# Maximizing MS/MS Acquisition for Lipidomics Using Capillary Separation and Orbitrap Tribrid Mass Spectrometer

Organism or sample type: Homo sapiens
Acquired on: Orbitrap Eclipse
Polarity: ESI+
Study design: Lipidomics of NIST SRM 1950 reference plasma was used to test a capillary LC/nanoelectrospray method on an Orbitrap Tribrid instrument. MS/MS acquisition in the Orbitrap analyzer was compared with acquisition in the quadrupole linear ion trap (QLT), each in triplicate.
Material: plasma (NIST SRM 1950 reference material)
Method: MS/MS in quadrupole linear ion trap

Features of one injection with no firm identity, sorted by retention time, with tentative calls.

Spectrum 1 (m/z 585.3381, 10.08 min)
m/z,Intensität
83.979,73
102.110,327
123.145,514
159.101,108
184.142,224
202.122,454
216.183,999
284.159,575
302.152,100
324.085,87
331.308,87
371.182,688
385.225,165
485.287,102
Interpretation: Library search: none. No formula scored well.

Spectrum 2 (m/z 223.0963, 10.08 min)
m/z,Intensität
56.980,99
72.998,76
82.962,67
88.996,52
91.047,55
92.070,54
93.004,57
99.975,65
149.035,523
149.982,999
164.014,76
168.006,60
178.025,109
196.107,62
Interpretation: Best ion formula, uncertain: C12H15O4+. Much of the strong signal is not assigned to this ion.

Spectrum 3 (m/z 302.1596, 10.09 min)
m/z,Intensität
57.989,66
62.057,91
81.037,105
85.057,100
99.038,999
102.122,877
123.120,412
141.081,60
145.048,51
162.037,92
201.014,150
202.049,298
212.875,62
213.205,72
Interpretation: The ion is C14H24NO6+. A better scan would help confirm this. Much of the strong signal is not assigned to this ion.

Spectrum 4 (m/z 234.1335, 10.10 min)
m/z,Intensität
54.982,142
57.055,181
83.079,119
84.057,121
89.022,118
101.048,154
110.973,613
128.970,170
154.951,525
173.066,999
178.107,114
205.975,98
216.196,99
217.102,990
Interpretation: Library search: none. No formula scored well.

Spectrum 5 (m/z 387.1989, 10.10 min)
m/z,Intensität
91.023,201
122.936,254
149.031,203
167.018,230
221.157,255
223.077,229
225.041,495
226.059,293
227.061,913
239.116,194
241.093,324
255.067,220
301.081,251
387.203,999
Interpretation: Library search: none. No formula scored well.

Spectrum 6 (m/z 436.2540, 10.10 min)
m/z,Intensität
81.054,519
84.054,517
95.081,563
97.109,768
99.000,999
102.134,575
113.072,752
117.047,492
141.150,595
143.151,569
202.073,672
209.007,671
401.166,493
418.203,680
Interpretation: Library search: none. No formula scored well.

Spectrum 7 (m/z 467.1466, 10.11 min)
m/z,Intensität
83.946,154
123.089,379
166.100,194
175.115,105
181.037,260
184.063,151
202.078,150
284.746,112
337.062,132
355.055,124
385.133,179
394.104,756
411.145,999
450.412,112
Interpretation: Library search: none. No formula scored well.

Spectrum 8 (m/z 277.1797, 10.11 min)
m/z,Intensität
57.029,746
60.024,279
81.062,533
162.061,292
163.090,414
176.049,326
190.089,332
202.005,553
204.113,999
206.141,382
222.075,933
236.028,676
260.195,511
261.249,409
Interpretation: Best ion formula, uncertain: C17H25O3+. Much of the strong signal is not assigned to this ion.
